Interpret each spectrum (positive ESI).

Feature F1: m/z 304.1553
{"ions": [[113.065, 16], [133.085, 12], [174.968, 13], [182.093, 15], [203.186, 13], [205.048, 10, "C11H9O4+"], [217.050, 10, "C12H9O4+"], [230.064, 14], [258.103, 6], [258.132, 8], [259.096, 100, "C15H15O4+"], [259.283, 7], [282.076, 11], [292.899, 5]]}
ID: Best ion formula, uncertain: C17H22NO4+. This scan alone may not settle the call. Eluted at 65 s.

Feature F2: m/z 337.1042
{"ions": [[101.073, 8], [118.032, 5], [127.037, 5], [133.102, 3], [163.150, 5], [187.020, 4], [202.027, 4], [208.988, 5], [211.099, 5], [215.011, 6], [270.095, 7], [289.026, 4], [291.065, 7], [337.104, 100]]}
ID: Composition C18H18NaO5+; not identified further. This ion alone may not settle the call. Eluted at 67 s.

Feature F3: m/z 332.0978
{"ions": [[101.023, 6, "C4H5O3+"], [105.033, 100, "C7H5O+"], [123.047, 9], [147.035, 11], [149.060, 56, "C9H9O2+"], [150.063, 8], [158.998, 5], [165.041, 9], [269.061, 11], [270.071, 5], [297.057, 26], [298.055, 7, "C12H12NO8+"], [309.068, 6], [315.063, 8]]}
ID: C13H18NO9+; most likely C13H14O9 as [M+NH4]+. No structure assigned. This scan alone may not settle the call. Eluted at 68 s.
Structure candidates for C13H14O9 [M+NH4]+, most likely first: 2-benzoyloxy-3,4,5-trihydroxyhexanedioic acid, O=C(OC(C(=O)O)C(O)C(O)C(O)C(=O)O)c1ccccc1 45% | O=C(OC(C(O)C(=O)O)C(O)C(O)C(=O)O)c1ccccc1 (in silico) 4% | something else 51%

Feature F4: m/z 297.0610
{"ions": [[81.069, 5, "C6H9+"], [105.034, 100, "C7H5O+"], [106.037, 11], [136.067, 10], [145.054, 6], [156.894, 9], [181.033, 5, "C5H9O7+"], [189.015, 5], [231.100, 6], [251.029, 6], [258.089, 6], [268.946, 5], [284.975, 6], [295.125, 6]]}
ID: C13H13O8+; most likely C13H12O8 as [M+H]+. No structure assigned. This scan alone may not settle the call. Eluted at 71 s.
Structure candidates for C13H12O8 [M+H]+, most likely first: 2-(2-benzoyloxy-2-oxoethyl)-2-hydroxybutanedioic acid, O=C(O)CC(O)(CC(=O)OC(=O)c1ccccc1)C(=O)O 8% | 2-benzoyloxypropane-1,2,3-tricarboxylic acid, O=C(O)CC(CC(=O)O)(OC(=O)c1ccccc1)C(=O)O 5% | something else 87%

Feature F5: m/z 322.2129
{"ions": [[145.032, 9], [147.045, 7, "C9H7O2+"], [149.059, 9, "C9H9O2+"], [156.126, 8], [177.053, 99], [178.052, 10], [234.113, 34, "C13H16NO3+"], [281.078, 25], [282.093, 7], [293.915, 10], [299.085, 14], [305.187, 14, "C17H25N2O3+"], [319.377, 7], [322.213, 100, "C17H28N3O3+ precursor"]]}
ID: Best ion formula, uncertain: C17H28N3O3+. Eluted at 74 s.
Structure candidates for C17H27N3O3 [M+H]+, most likely first: COc1cc(C=CC(=O)NCCCCNCCCN)ccc1O 12% | COc1cc(C=CC(=O)NCCCNCCCCN)ccc1O (in silico) 11% | something else 77%

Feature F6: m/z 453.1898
{"ions": [[110.039, 8], [147.046, 6], [160.076, 42, "C10H10NO+"], [198.101, 6], [229.091, 12, "C7H17O8+"], [234.993, 12], [240.060, 6], [249.090, 6, "C17H13O2+"], [292.081, 7, "C14H14NO6+"], [297.001, 7], [319.849, 9], [367.007, 6], [371.157, 8], [453.188, 100, "C21H29N2O9+ precursor"]]}
ID: Best ion formula, uncertain: C21H29N2O9+. This scan alone may not settle the call. Eluted at 74 s.
Structure candidates for C21H28N2O9 [M+H]+, most likely first: CN(C)CCc1c[nH]c2ccc(OC3OC(COC(=O)CC(=O)O)C(O)C(O)C3O)cc12 (in silico) 8% | CN(C)CCc1c[nH]c2cccc(OC3OC(COC(=O)CC(=O)O)C(O)C(O)C3O)c12 (in silico) 4% | something else 88%

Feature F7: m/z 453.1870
{"ions": [[126.993, 7], [127.040, 12, "C6H7O3+"], [132.084, 7], [140.072, 7, "C7H10NO2+"], [146.059, 7, "C9H8NO+"], [160.076, 43, "C10H10NO+"], [186.967, 6], [202.094, 13], [218.952, 10], [226.082, 7], [229.085, 11, "C14H13O3+"], [349.958, 8], [436.146, 7], [453.187, 100, "C21H29N2O9+ precursor"]]}
ID: C21H29N2O9+; most likely C21H28N2O9 as [M+H]+. No structure assigned. This scan alone may not settle the call. Eluted at 75 s.
Structure candidates for C21H28N2O9 [M+H]+, most likely first: CN(C)CCc1c[nH]c2ccc(OC3OC(COC(=O)CC(=O)O)C(O)C(O)C3O)cc12 (in silico) 10% | CN(C)CCc1c[nH]c2cccc(OC3OC(COC(=O)CC(=O)O)C(O)C(O)C3O)c12 (in silico) 5% | something else 85%

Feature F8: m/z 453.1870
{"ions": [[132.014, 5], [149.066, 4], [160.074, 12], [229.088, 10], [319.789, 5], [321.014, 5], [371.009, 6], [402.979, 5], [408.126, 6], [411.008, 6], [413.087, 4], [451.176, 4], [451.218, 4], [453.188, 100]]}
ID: Composition C21H29N2O9+; not identified further. This scan alone may not settle the call. Eluted at 75 s.

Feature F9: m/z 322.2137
{"ions": [[131.049, 8, "C9H7O+"], [145.026, 27], [176.011, 11], [177.056, 83], [188.073, 11], [234.091, 8], [234.115, 21], [251.121, 9], [281.085, 22], [299.044, 13], [299.094, 9], [300.118, 11], [305.184, 14, "C17H25N2O3+"], [322.212, 100, "C17H28N3O3+ precursor"]]}
ID: C17H28N3O3+; most likely C17H27N3O3 as [M+H]+. No structure assigned. This scan alone may not settle the call. Eluted at 75 s.
Structure candidates for C17H27N3O3 [M+H]+, most likely first: COc1cc(C=CC(=O)NCCCCNCCCN)ccc1O 17% | COc1cc(C=CC(=O)NCCCNCCCCN)ccc1O (in silico) 10% | something else 73%

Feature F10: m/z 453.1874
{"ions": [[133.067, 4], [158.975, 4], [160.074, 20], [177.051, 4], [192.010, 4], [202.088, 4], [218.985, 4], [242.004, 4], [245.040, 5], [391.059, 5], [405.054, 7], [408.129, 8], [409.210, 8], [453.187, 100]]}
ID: Composition C21H29N2O9+; not identified further. This scan alone may not settle the call. Eluted at 77 s.

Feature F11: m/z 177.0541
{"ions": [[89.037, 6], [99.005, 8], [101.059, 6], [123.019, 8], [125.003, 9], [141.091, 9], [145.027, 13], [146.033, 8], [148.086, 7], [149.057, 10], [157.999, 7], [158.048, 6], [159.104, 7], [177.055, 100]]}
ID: Best ion formula, uncertain: C10H9O3+. Eluted at 78 s.

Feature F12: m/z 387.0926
{"ions": [[117.034, 5, "C8H5O+"], [145.028, 31, "C9H5O2+"], [149.060, 6, "C9H9O2+ (*C=Cc1ccc(O)c(OC)c1)"], [177.055, 100, "C10H9O3+ feruloyl acylium"], [178.058, 17], [387.089, 19, "C16H19O11+ precursor"]]}
ID: [M+H]+ of C16H18O11, probably O-Feruloylgalactaric acid, COc1cc(C=CC(=O)OC(C(=O)O)C(O)C(O)C(O)C(=O)O)ccc1O. Class: Organooxygen compounds. This ion alone may not settle the call. Eluted at 79 s.

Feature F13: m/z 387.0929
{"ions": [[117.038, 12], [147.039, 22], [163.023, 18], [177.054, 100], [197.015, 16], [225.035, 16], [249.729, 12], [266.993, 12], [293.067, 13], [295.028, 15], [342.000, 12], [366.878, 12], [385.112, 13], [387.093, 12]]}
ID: Composition C16H19O11+; not identified further. This scan alone may not settle the call. Eluted at 81 s.

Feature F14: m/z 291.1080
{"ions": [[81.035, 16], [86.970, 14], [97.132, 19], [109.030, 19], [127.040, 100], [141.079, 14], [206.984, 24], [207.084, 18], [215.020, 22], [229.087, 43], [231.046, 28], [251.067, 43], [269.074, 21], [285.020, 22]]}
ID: Composition C12H19O8+; not identified further. This scan alone may not settle the call. Much of the strong signal is not assigned to this ion. Eluted at 83 s.

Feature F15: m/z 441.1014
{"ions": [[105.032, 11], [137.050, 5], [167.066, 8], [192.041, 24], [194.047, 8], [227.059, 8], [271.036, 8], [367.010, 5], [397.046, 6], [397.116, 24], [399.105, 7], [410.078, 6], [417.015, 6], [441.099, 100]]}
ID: Best ion formula, uncertain: C17H22NaO12+. This scan alone may not settle the call. Eluted at 84 s.

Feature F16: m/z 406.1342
{"ions": [[85.029, 16, "C4H5O2+"], [109.029, 8, "C6H5O2+"], [127.039, 7, "C6H7O3+"], [145.027, 11, "C9H5O2+"], [145.049, 10, "C6H9O4+"], [147.034, 8], [165.057, 6], [177.055, 100, "C10H9O3+"], [178.058, 12], [231.048, 8, "C9H11O7+"], [249.061, 5, "C9H13O8+"], [266.085, 6, "C9H16NO8+"], [353.082, 6], [406.129, 10, "C16H24NO11+ precursor"]]}
ID: Best ion formula, uncertain: C16H24NO11+. Eluted at 85 s.

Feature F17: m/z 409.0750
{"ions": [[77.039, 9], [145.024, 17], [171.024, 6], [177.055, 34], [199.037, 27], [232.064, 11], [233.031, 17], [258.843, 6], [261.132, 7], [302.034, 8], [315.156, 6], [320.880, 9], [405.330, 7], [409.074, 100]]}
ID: Composition C16H18NaO11+; not identified further. This scan alone may not settle the call. Eluted at 87 s.

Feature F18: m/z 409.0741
{"ions": [[97.026, 3, "C3H6NaO2+"], [145.029, 6, "C9H5O2+"], [158.113, 3], [166.117, 4], [177.054, 21, "C10H9O3+"], [178.064, 3], [199.033, 14], [200.043, 4], [233.028, 18], [243.066, 3, "C14H11O4+"], [313.139, 3], [368.970, 3], [391.077, 3], [409.074, 100, "C16H18NaO11+ precursor"]]}
ID: Best ion formula, uncertain: C16H18NaO11+. Eluted at 88 s.
Structure candidates for C16H18O11 [M+Na]+, most likely first: O-Feruloylgalactaric acid, COc1cc(C=CC(=O)OC(C(=O)O)C(O)C(O)C(O)C(=O)O)ccc1O 19% | COc1cc(C=CC(=O)OC(C(O)C(=O)O)C(O)C(O)C(=O)O)ccc1O (in silico) 3% | something else 78%

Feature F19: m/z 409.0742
{"ions": [[117.036, 8], [127.046, 6], [136.058, 10], [145.029, 14, "C9H5O2+"], [163.062, 7], [177.055, 34, "C10H9O3+"], [178.054, 7], [199.002, 5], [199.036, 20, "C10H8NaO3+"], [225.051, 5, "C12H10NaO3+"], [233.006, 8, "C9H6NaO6+"], [233.042, 8, "C10H10NaO5+"], [281.100, 18], [409.073, 100, "C16H18NaO11+ precursor"]]}
ID: Best ion formula, uncertain: C16H18NaO11+. This scan alone may not settle the call. Eluted at 89 s.
Structure candidates for C16H18O11 [M+Na]+, most likely first: O-Feruloylgalactaric acid, COc1cc(C=CC(=O)OC(C(=O)O)C(O)C(O)C(O)C(=O)O)ccc1O 16% | something else 84%

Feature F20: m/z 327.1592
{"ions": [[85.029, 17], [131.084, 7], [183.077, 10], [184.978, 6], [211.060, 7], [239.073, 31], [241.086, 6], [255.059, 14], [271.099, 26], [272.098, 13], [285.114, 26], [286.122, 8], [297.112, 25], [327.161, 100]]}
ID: Losses from the precursor: C3H6 to 285.114. Low-mass fragments fit 85.029 C4H5O2+. Eluted at 89 s.

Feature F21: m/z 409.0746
{"ions": [[105.032, 4], [145.026, 17, "C7H6NaO2+"], [161.083, 6], [175.829, 3], [177.053, 31], [178.060, 9], [199.038, 22], [228.998, 4, "C8H5O8+"], [233.026, 38, "C6H10NaO8+"], [254.991, 8], [297.297, 5], [340.999, 4], [368.992, 4], [409.072, 100, "C16H18NaO11+ precursor"]]}
ID: Best ion formula, uncertain: C16H18NaO11+. Eluted at 91 s.
Structure candidates for C16H18O11 [M+Na]+, most likely first: O-Feruloylgalactaric acid, COc1cc(C=CC(=O)OC(C(=O)O)C(O)C(O)C(O)C(=O)O)ccc1O 16% | something else 84%

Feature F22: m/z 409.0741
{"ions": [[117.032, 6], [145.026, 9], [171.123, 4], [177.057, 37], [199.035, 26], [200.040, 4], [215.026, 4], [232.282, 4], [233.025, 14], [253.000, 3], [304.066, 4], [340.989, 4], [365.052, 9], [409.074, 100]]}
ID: Best ion formula, uncertain: C16H18NaO11+. Eluted at 92 s.

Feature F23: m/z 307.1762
{"ions": [[105.021, 6], [118.037, 10], [145.027, 8, "C9H5O2+"], [147.044, 8, "C9H7O2+"], [147.082, 5], [157.109, 8, "C6H13N4O+"], [174.970, 14], [177.055, 70, "C10H9O3+"], [178.049, 6, "C9H8NO3+"], [195.062, 6], [259.982, 8], [287.974, 14], [291.106, 6], [307.178, 100, "C15H23N4O3+ precursor"]]}
ID: [M+H]+ of C15H22N4O3; a weak lead is Feruloyl agmatine, COc1cc(C=CC(=O)NCCCCNC(=N)N)ccc1O or something close to it. Eluted at 92 s.
Structure candidates for C15H22N4O3 [M+H]+, most likely first: Feruloyl agmatine, COc1cc(C=CC(=O)NCCCCNC(=N)N)ccc1O 43% | something else 57%

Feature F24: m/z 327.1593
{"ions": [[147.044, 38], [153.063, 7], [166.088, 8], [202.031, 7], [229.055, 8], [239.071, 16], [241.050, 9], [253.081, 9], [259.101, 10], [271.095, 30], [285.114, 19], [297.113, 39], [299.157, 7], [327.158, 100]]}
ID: Best ion formula, uncertain: C20H23O4+. Eluted at 93 s.

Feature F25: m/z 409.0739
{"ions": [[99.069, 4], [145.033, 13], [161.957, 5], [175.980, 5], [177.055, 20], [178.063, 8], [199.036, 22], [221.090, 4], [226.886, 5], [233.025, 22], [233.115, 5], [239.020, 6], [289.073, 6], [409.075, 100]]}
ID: Best ion formula, uncertain: C16H18NaO11+. Eluted at 93 s.

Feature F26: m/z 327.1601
{"ions": [[191.056, 4], [209.081, 7, "C11H13O4+"], [211.077, 5], [227.072, 5, "C14H11O3+"], [239.070, 28, "C15H11O3+"], [241.048, 7, "C14H9O4+"], [253.085, 9, "C16H13O3+"], [259.100, 10], [271.094, 20, "C16H15O4+"], [272.105, 5], [285.121, 11], [297.114, 13, "C18H17O4+"], [325.268, 4], [327.159, 100, "C20H23O4+ precursor"]]}
ID: Best ion formula, uncertain: C20H23O4+. Eluted at 94 s.
Structure candidates for C20H22O4 [M+H]+, most likely first: Dentatin, C=CC(C)(C)c1c2c(c(OC)c3ccc(=O)oc13)C=CC(C)(C)O2 10% | COc1c(O)ccc(C=Cc2cc(O)cc(O)c2)c1CC=C(C)C 5% | COc1c(O)cc(C=Cc2cc(O)cc(O)c2)cc1CC=C(C)C 3% | something else 82%

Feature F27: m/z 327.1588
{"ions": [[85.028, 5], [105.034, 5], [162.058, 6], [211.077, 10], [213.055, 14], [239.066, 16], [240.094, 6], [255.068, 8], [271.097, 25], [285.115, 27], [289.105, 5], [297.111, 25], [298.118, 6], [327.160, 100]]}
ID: Best ion formula, uncertain: C20H23O4+. Eluted at 95 s.

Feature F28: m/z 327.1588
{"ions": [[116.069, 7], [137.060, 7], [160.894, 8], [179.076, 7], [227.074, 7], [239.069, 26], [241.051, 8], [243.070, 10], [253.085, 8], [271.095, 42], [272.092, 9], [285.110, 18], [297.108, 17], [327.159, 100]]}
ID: Composition C20H23O4+; not identified further. Eluted at 96 s.

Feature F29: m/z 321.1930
{"ions": [[135.047, 8], [145.030, 29, "C9H5O2+"], [154.032, 13], [164.004, 6], [171.111, 6], [177.054, 80, "C10H9O3+"], [181.075, 7], [229.090, 6], [248.125, 7], [259.100, 8], [303.196, 7], [304.170, 8], [319.117, 11], [321.195, 100, "C16H25N4O3+ precursor"]]}
ID: C16H25N4O3+; most likely C16H24N4O3 as [M+H]+. No structure assigned. This scan alone may not settle the call. Eluted at 98 s.
Structure candidates for C16H24N4O3 [M+H]+, most likely first: COc1cc(C=CC(=O)NCCCCCNC(=N)N)ccc1O (in silico) 12% | something else 88%

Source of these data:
Source: Citrus sinensis
Instrument: maXis 4G
Preparation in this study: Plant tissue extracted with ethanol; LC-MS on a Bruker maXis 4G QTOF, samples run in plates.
Material: Budwood
Health: Sick
Strain: Hamlin
Hlb disease rating: 3.5
Genotype: rootstock: Swingle
Title: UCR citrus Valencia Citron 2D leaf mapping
